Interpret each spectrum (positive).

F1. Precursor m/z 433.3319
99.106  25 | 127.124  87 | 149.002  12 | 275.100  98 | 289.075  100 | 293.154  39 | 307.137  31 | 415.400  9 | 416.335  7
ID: Ion formula probably C27H45O4+. This scan alone may not settle the call. Some main peaks are unassigned, so the spectrum may be mixed. RT 847 s.

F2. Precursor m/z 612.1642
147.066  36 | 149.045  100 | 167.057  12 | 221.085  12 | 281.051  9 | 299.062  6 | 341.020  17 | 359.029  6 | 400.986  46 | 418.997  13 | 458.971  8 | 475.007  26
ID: Reads as siloxane background ion. RT 849 s.

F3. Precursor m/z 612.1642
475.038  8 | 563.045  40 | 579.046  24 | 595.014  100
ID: Reads as siloxane background ion. This scan alone may not settle the call. RT 850 s.

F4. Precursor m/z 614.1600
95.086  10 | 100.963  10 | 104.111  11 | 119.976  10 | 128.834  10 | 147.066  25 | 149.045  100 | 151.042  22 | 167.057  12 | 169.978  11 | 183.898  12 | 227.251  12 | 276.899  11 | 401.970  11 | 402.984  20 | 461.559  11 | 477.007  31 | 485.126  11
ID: Reads as siloxane background ion. This scan alone may not settle the call. RT 850 s.

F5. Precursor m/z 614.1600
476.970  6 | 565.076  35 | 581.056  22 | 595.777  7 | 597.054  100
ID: Reads as siloxane background ion. This scan alone may not settle the call. RT 850 s.

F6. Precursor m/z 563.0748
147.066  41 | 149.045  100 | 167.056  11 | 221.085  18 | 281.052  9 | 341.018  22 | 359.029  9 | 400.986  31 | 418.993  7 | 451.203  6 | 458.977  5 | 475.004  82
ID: Reads as siloxane background ion. RT 850 s.

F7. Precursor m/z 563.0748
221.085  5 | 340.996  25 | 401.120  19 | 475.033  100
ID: Reads as siloxane background ion. This scan alone may not settle the call. RT 851 s.

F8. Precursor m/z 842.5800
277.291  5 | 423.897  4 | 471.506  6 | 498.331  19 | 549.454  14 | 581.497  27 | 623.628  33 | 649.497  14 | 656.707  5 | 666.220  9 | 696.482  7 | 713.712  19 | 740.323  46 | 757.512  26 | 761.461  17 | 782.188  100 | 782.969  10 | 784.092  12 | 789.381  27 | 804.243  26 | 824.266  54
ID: Ion formula probably C50H76N5O6+. Another ion of the same compound would help confirm this. Some main peaks are unassigned, so the spectrum may be mixed. RT 852 s.

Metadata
Acquired on: LTQ Velos ETD
Method: lipidomics LC-MS/MS positive mode
Run type: pooled QC
Dataset: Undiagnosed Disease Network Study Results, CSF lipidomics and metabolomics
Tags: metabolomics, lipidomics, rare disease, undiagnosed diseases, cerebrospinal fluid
